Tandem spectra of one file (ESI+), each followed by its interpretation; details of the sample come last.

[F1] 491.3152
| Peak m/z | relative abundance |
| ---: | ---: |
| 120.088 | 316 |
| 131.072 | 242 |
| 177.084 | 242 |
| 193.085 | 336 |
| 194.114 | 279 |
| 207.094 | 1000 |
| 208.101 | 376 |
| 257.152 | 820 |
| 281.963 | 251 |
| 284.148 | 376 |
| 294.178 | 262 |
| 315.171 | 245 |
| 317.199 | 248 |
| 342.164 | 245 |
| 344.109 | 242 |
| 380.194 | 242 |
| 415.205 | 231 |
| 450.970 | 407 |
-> Best ion formula, uncertain: C30H44NaO4+. A better scan would help confirm this. Some main peaks are unassigned, so the spectrum may be mixed. RT 349 s.

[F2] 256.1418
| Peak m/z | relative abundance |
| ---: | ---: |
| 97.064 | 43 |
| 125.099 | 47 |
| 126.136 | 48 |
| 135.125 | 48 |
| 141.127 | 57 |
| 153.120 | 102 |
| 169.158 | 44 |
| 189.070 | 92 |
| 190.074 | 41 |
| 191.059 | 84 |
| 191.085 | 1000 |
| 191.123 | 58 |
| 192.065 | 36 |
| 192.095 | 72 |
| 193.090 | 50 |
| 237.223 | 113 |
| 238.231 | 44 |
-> Best ion formula, uncertain: C17H19O2+. The selected precursor is its M+1 isotope peak. RT 344 s.

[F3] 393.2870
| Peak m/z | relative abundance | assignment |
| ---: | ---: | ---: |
| 181.003 | 50 |  |
| 192.079 | 61 |  |
| 207.097 | 48 |  |
| 209.122 | 99 |  |
| 219.112 | 46 | C12H15N2O2+ loss of C9H22N2O |
| 255.273 | 80 |  |
| 275.183 | 46 |  |
| 283.177 | 50 | C13H23N4O3+ loss of C8H14 |
| 292.189 | 55 |  |
| 293.184 | 76 | C16H25N2O3+ loss of C5H12N2 |
| 298.138 | 55 |  |
| 302.191 | 56 |  |
| 346.335 | 62 |  |
| 372.821 | 50 |  |
| 376.260 | 1000 | C21H34N3O3+ loss of NH3 |
| 377.263 | 193 |  |
| 378.274 | 102 |  |
| 379.201 | 52 |  |
-> Best ion formula, uncertain: C21H37N4O3+. RT 299 s.

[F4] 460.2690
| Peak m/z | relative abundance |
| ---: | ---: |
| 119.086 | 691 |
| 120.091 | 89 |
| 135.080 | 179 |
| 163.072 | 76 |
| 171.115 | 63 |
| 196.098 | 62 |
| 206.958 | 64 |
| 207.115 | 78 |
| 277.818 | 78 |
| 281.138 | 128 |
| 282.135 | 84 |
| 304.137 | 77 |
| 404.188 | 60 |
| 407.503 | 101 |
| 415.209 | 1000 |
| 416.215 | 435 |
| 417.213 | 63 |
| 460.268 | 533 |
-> Best ion formula, uncertain: C27H34N5O2+. A better scan would help confirm this. RT 311 s.

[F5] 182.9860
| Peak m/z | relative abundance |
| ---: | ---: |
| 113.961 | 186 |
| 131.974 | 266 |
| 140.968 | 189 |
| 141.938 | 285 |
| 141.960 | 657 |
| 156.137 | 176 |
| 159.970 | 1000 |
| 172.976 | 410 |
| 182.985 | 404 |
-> Reads as inorganic or metal-containing ion. A better scan would help confirm this. RT 304 s.

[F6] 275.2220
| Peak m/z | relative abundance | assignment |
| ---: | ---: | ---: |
| 109.102 | 176 | C8H13+ loss of C7H18O4 |
| 133.990 | 72 |  |
| 147.050 | 114 |  |
| 183.177 | 634 |  |
| 184.178 | 88 |  |
| 192.075 | 48 |  |
| 201.180 | 157 |  |
| 201.228 | 80 |  |
| 217.013 | 63 |  |
| 219.197 | 66 |  |
| 236.171 | 78 |  |
| 240.230 | 74 |  |
| 247.135 | 72 |  |
| 251.073 | 90 |  |
| 257.209 | 1000 | C15H29O3+ loss of H2O |
| 258.213 | 148 |  |
| 258.235 | 69 |  |
| 261.154 | 62 |  |
-> A weak lead: MG 12:0, C15H30O4, [M+H]+. A better scan would help confirm this. RT 347 s.

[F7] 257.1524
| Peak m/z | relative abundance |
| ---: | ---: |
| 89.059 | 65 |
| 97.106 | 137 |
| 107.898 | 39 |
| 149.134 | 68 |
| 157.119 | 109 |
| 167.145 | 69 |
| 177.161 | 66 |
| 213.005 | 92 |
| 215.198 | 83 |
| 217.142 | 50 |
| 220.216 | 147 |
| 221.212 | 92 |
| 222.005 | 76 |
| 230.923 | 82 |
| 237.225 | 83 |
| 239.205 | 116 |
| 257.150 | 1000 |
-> Best ion formula, uncertain: C15H22NaO2+. Another ion of the same compound would help confirm this. RT 349 s.

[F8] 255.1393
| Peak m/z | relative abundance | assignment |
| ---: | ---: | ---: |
| 108.965 | 74 |  |
| 115.072 | 36 |  |
| 121.101 | 111 | C9H13+ loss of C8H6O2 |
| 124.117 | 67 |  |
| 126.032 | 102 |  |
| 160.086 | 93 |  |
| 171.139 | 64 |  |
| 178.076 | 119 |  |
| 191.086 | 1000 | C15H11+ loss of C2H8O2 |
| 192.014 | 50 |  |
| 192.078 | 72 |  |
| 195.139 | 97 |  |
| 195.175 | 76 |  |
| 209.152 | 58 |  |
| 219.231 | 64 |  |
| 237.217 | 92 |  |
| 238.174 | 58 |  |
| 239.152 | 57 |  |
-> Likely 9,9-bis(methoxymethyl)fluorene, COCC1(COC)c2ccccc2-c2ccccc21 (C17H18O2, [M+H]+). RT 345 s.
Candidates for C17H18O2 [M+H]+, with the chance of each: 70% 9,9-bis(methoxymethyl)fluorene, COCC1(COC)c2ccccc2-c2ccccc21 | 30% none of these

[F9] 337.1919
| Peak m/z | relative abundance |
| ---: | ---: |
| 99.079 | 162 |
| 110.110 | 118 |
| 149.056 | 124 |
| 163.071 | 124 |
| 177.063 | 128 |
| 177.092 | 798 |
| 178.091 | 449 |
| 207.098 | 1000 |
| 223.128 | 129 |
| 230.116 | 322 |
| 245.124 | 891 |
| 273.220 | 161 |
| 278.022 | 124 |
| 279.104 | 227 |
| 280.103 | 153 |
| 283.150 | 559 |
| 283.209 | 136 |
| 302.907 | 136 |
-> Best ion formula, uncertain: C21H25N2O2+. Some main peaks are unassigned, so the spectrum may be mixed. RT 311 s.

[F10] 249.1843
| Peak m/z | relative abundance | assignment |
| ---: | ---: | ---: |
| 118.074 | 85 |  |
| 133.066 | 151 |  |
| 134.103 | 106 |  |
| 161.095 | 1000 | C11H13O+ loss of C5H12O |
| 161.142 | 45 |  |
| 162.097 | 67 |  |
| 162.125 | 41 |  |
| 176.119 | 322 | C12H16O+• |
| 177.125 | 63 |  |
| 194.128 | 128 |  |
| 249.185 | 653 | precursor |
-> Ion C16H25O2+, likely [M+H]+ of C16H24O2; structure open. A better scan would help confirm this. RT 343 s.

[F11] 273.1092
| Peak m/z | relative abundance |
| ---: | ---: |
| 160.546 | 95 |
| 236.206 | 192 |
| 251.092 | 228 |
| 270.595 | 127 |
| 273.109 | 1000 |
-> Ion formula C14H18NaO4+; adduct and structure open. Another ion of the same compound would help confirm this. RT 329 s.

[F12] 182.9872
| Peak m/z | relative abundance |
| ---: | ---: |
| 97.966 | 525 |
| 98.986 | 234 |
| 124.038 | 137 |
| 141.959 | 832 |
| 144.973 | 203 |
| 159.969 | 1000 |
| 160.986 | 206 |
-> Likely iron adduct ion: FeC5H7N2O2+. RT 336 s.

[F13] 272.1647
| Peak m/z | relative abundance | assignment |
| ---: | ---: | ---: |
| 90.054 | 147 | C3H8NO2+ loss of C14H14 |
| 127.147 | 159 |  |
| 157.015 | 117 |  |
| 163.050 | 142 |  |
| 173.011 | 87 |  |
| 191.087 | 1000 | C15H11+ loss of C2H11NO2 |
| 191.131 | 168 | C12H17NO+• |
| 192.091 | 288 |  |
| 208.950 | 96 |  |
| 219.206 | 86 |  |
| 235.213 | 147 |  |
| 243.079 | 96 |  |
| 255.948 | 69 |  |
-> Best ion formula, uncertain: C17H22NO2+. RT 345 s.
Candidates for C17H18O2 [M+NH4]+, with the chance of each: 12% 9,9-bis(methoxymethyl)fluorene, COCC1(COC)c2ccccc2-c2ccccc21 | 88% none of these

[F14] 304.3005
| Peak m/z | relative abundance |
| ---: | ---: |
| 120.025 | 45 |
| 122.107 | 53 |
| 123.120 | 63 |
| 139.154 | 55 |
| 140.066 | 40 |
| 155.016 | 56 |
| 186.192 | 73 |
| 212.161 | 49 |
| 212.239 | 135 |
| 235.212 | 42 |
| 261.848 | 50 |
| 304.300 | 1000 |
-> Ion formula C21H38N+; adduct and structure open. RT 330 s.

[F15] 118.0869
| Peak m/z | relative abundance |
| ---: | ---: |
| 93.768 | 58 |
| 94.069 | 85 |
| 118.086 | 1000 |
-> Best ion formula, uncertain: C5H12NO2+. A better scan would help confirm this. RT 336 s.

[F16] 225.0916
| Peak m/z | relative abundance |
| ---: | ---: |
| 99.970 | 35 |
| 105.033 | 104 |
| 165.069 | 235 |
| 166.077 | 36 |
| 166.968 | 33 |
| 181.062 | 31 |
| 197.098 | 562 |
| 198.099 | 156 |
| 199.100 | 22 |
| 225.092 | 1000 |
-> Ion formula C15H13O2+; adduct and structure open. A better scan would help confirm this. RT 311 s.

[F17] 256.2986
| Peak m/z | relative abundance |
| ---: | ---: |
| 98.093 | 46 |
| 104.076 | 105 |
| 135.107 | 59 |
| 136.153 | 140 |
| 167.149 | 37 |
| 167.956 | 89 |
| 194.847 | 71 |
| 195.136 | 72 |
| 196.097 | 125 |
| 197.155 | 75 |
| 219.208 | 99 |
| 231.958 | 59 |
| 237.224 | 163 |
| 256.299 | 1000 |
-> Best ion formula, uncertain: C17H38N+. A better scan would help confirm this. RT 333 s.

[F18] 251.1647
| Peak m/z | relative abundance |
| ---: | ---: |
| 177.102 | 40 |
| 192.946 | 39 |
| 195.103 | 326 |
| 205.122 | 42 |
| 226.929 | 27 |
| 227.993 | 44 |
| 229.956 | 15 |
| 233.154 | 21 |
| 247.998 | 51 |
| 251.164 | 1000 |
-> Ion formula C15H23O3+; adduct and structure open. A better scan would help confirm this. RT 313 s.

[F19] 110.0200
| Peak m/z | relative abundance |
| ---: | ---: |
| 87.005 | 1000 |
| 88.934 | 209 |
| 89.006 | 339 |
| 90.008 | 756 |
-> Likely magnesium adduct ion: MgC2H7O2Na+. A better scan would help confirm this. RT 339 s.

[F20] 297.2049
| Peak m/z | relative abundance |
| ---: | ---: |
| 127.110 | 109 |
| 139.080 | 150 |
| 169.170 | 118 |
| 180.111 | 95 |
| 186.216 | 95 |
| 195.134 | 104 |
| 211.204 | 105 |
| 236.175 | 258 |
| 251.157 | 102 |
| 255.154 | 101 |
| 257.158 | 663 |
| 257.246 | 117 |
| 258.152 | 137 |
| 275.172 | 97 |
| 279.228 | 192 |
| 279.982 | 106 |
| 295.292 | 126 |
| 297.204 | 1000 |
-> Ion formula C15H30NaO4+; adduct and structure open. Another ion of the same compound would help confirm this. Some main peaks are unassigned, so the spectrum may be mixed. RT 349 s.

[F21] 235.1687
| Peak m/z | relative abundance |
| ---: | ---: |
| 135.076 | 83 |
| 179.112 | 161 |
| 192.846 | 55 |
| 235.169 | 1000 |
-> Best ion formula, uncertain: C15H23O2+. RT 352 s.

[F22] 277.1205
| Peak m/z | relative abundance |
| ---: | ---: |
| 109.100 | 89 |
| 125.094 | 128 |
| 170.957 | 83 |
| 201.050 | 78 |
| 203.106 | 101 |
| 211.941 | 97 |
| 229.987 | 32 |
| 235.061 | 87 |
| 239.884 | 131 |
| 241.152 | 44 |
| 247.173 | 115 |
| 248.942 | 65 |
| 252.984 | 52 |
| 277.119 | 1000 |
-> Best ion formula, uncertain: C17H18NaO2+. Another ion of the same compound would help confirm this. RT 343 s.

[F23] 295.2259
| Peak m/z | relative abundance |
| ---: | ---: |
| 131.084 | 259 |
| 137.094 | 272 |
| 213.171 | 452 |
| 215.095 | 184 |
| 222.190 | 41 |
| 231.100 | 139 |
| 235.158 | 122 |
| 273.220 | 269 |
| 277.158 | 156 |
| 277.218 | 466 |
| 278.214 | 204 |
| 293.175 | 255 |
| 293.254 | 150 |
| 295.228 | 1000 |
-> Best ion formula, uncertain: C18H31O3+. A better scan would help confirm this. Some main peaks are unassigned, so the spectrum may be mixed. RT 340 s.

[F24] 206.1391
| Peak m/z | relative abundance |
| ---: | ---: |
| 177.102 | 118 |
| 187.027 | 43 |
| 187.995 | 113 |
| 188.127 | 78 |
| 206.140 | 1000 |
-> Best ion formula, uncertain: C9H20NO4+. RT 336 s.

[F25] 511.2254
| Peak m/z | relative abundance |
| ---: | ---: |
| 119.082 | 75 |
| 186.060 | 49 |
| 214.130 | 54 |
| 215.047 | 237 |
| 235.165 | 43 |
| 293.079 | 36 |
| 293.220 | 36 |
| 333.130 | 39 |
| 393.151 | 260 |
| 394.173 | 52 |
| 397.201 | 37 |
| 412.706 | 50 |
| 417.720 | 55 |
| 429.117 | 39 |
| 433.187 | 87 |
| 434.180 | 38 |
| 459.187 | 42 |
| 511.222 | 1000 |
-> Best ion formula, uncertain: C29H36O6P+. A better scan would help confirm this. RT 347 s.

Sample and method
Organism: Homo sapiens
MS platform: maXis
Run details: material: saliva; dentition stage: Mixed; clinical group: healthy, caries free; extract: methanol-water (4:1); method: C18 reverse phase, ESI positive, maXis
Dataset: Children Saliva
Tags: Saliva Childhood Caries Health
MassIVE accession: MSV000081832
